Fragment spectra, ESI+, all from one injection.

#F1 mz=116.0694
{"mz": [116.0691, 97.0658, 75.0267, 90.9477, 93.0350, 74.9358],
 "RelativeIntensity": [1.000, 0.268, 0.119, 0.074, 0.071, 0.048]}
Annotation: Best ion formula, uncertain: C5H10NO2+. This scan alone may not settle the call. RT 0.7 min.

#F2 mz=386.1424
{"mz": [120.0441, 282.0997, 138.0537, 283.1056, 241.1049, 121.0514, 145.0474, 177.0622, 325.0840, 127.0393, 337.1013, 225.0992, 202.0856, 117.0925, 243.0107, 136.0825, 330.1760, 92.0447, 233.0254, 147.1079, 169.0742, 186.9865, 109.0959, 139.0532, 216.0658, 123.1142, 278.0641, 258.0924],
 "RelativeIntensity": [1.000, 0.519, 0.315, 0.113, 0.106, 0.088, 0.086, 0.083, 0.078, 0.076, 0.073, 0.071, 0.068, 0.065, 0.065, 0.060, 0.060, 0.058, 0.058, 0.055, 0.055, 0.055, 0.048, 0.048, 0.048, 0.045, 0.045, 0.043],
 "ion": ["C7H6NO+", "", "C7H8NO2+", "", "C12H17O5+ loss of C5H7NO4", "", "", "", "", "C6H7O3+", "", "", "C12H12NO2+ loss of C5H12O7", "", "C9H7O8+ loss of C8H17NO", "", "", "", "", "", "", "", "", "C11H7+", "", "", "", ""]}
Annotation: Likely formula C17H23NO9 ([M+H]+, ion C17H24NO9+). Likely class: Benzene and substituted derivatives. This scan alone may not settle the call. RT 2.8 min.

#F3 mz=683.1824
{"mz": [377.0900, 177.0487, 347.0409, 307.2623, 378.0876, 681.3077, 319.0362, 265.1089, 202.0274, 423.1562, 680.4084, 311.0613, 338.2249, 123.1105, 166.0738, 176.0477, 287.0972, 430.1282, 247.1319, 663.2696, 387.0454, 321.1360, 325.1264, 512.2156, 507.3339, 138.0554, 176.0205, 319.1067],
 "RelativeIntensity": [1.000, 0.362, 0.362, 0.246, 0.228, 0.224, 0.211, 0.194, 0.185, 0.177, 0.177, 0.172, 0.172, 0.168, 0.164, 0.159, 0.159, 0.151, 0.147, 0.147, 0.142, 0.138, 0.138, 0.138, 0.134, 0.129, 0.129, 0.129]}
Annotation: Best ion formula, uncertain: C30H35O18+. RT 3.0 min.

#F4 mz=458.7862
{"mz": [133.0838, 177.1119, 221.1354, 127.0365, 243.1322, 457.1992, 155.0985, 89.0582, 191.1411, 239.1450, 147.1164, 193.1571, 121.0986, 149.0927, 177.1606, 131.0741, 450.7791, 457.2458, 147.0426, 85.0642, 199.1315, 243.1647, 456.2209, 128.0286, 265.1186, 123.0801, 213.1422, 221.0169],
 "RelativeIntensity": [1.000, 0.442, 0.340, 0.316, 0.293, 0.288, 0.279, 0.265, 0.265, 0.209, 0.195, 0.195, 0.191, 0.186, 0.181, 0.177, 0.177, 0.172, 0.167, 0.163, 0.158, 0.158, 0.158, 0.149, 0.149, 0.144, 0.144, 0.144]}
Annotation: Low-mass fragments fit 147.1164 C11H15+, 89.0582 C4H9O2+. Formula: undetermined. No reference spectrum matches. RT 3.2 min.

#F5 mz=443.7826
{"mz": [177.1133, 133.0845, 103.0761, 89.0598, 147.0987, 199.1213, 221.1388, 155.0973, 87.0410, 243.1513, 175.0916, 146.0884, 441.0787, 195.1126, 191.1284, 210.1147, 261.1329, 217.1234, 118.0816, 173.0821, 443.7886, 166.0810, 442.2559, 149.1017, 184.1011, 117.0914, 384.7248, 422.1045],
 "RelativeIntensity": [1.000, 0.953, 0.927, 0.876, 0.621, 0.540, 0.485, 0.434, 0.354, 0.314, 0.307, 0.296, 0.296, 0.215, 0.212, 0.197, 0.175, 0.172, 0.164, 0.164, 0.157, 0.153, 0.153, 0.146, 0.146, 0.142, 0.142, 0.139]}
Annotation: Low-mass fragments fit 103.0761 C5H11O2+, 89.0598 C4H9O2+. Formula: undetermined. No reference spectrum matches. RT 3.5 min.

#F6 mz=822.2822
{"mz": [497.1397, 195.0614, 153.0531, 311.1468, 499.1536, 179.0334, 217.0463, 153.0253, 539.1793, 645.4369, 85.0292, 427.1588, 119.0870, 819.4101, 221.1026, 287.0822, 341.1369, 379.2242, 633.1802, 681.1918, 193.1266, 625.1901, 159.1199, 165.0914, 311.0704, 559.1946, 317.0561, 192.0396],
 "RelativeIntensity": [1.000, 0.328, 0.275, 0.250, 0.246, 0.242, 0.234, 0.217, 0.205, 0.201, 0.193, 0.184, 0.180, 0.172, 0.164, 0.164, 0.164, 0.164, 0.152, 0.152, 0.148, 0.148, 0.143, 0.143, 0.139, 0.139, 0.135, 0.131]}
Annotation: Low-mass fragments fit 85.0292 C4H5O2+. Formula: undetermined. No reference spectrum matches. RT 3.5 min.

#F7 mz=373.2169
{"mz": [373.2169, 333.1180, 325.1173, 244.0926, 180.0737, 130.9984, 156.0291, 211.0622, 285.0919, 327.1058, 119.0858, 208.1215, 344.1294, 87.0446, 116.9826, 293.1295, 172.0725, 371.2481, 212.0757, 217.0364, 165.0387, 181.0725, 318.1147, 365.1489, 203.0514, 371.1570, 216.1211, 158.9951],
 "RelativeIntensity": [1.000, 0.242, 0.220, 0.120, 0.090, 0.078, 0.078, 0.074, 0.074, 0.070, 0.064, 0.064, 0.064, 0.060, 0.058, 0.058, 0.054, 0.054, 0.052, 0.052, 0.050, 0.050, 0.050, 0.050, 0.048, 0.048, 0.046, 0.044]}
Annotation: Low-mass fragments fit 119.0858 C9H11+, 87.0446 C4H7O2+. Formula: undetermined. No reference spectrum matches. RT 4.2 min.

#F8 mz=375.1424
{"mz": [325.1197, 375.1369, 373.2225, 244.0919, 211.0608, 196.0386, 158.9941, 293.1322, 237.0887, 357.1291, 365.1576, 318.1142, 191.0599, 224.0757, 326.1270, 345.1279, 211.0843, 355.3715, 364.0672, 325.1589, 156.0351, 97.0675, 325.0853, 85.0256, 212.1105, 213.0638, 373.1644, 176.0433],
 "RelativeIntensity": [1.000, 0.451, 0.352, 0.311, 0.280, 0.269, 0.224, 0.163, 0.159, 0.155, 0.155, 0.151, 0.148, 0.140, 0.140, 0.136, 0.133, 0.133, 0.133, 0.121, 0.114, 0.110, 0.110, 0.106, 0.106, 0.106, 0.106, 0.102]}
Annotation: Ion formula C20H23O7+; adduct and structure open. This scan alone may not settle the call. Much of the strong signal is not assigned to this ion. RT 4.3 min.

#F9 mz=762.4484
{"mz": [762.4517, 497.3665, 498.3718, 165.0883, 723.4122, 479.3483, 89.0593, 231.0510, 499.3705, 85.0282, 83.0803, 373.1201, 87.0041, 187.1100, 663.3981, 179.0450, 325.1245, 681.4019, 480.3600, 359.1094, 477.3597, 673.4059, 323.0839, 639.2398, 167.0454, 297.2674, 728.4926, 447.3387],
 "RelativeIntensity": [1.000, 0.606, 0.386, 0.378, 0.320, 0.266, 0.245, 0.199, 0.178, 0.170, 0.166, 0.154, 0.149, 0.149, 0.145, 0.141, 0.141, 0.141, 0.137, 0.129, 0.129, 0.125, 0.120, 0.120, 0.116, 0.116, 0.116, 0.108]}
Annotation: Low-mass fragments fit 89.0593 C4H9O2+, 85.0282 C4H5O2+. Formula: undetermined. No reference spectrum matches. RT 4.4 min.

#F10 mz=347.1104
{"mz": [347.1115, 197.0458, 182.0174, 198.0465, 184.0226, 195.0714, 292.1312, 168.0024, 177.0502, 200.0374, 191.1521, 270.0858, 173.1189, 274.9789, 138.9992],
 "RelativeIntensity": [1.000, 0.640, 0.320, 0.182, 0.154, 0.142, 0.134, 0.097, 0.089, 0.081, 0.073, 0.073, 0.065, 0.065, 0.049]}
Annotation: Best ion formula, uncertain: C18H19O7+. This scan alone may not settle the call. RT 4.7 min.

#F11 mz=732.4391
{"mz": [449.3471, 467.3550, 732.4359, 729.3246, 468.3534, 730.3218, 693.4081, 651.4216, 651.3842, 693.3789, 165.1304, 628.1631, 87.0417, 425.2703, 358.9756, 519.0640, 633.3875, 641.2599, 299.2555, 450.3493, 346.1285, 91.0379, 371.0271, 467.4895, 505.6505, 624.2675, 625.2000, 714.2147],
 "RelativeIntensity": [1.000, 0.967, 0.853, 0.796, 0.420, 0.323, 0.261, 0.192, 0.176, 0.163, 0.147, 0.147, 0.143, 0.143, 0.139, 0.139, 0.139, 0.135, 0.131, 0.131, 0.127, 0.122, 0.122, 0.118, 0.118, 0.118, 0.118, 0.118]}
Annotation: Low-mass fragments fit 91.0379 C3H7O3+. Formula: undetermined. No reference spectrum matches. RT 4.7 min.

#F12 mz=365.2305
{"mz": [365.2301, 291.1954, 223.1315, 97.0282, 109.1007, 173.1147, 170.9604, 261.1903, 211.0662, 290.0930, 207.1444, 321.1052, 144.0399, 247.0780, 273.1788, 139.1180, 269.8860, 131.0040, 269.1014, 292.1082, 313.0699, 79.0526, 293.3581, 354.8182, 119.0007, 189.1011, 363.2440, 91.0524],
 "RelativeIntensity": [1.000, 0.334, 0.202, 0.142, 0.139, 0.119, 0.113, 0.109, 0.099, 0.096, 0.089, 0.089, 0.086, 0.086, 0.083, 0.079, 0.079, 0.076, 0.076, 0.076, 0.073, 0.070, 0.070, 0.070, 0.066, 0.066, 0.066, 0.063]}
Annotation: Ion formula C21H33O5+; adduct and structure open. This scan alone may not settle the call. RT 5.9 min.

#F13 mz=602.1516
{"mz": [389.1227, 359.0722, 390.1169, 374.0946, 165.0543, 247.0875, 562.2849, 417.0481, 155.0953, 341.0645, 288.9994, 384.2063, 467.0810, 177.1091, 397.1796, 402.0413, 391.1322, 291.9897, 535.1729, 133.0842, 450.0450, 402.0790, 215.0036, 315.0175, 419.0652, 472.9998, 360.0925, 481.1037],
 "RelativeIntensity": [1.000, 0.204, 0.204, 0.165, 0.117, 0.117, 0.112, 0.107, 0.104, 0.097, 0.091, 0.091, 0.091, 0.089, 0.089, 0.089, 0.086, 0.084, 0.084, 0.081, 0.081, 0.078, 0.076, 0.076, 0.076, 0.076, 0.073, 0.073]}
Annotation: Candidate ion formulas, none certain: C20H34N3O14P2+, score 0.15. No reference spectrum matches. RT 6.0 min.

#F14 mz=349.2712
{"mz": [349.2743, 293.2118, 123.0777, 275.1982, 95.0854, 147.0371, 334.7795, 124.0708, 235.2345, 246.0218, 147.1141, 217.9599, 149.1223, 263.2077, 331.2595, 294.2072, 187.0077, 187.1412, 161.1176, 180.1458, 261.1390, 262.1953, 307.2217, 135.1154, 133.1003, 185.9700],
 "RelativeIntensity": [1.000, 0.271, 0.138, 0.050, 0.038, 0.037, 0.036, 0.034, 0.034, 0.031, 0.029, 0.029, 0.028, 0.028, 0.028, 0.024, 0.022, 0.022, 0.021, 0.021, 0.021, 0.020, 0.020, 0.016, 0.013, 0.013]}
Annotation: Best ion formula, uncertain: C22H37O3+. This scan alone may not settle the call. RT 8.4 min.

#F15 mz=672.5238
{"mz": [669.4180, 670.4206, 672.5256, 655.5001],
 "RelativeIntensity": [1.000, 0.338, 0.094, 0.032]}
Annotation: Best ion formula, uncertain: C34H74NO11+. This spectrum alone may not be enough to confirm it. Much of the strong signal is not assigned to this ion. RT 9.5 min.

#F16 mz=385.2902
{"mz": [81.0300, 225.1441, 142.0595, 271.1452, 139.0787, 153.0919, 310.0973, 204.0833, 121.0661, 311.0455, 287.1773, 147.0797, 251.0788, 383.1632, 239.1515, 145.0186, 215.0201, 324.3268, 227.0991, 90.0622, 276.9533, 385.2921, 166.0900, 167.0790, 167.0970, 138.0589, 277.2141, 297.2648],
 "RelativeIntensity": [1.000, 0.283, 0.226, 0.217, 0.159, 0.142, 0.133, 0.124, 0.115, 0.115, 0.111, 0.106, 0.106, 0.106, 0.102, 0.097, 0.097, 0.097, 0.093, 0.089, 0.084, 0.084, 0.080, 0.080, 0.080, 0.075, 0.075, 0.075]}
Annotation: Low-mass fragments fit 142.0595 C5H8N3O2+. Formula: undetermined. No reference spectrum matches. RT 9.8 min.

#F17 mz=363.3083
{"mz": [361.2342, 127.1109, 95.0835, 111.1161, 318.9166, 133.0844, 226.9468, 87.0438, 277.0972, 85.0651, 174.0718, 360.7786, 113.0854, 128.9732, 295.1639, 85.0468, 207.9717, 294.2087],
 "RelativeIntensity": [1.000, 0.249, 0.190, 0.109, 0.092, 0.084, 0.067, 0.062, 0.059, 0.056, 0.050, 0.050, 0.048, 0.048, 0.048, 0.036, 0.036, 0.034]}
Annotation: Low-mass fragments fit 111.1161 C8H15+, 87.0438 C4H7O2+. Formula: undetermined. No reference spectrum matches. RT 9.8 min.

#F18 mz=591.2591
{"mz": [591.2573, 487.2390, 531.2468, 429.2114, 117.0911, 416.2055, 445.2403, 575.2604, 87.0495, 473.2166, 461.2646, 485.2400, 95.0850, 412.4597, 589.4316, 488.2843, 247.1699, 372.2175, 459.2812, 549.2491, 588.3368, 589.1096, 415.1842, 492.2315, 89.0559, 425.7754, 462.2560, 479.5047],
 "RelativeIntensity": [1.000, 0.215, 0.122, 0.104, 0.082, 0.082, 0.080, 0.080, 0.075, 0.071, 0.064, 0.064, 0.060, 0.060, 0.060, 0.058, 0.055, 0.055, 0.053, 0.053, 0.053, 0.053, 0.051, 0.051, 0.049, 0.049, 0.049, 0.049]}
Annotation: Precursor loses C2H2O to 549.2491. Formula: undetermined. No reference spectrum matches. RT 9.9 min.

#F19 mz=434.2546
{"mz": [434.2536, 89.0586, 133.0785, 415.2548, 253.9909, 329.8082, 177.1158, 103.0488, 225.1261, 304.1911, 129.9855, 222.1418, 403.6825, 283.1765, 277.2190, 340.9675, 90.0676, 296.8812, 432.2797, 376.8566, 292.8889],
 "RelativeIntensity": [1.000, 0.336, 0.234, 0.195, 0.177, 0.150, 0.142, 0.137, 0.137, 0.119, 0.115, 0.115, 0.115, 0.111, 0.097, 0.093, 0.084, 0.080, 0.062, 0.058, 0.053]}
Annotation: Low-mass fragments fit 103.0488 C3H7N2O2+, 89.0586 C4H9O2+. Formula: undetermined. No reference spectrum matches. RT 11.0 min.

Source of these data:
Organism: Citrus sinensis
MS platform: maXis 4G
Extract: ethanol (100%)
Material: leaf
Project: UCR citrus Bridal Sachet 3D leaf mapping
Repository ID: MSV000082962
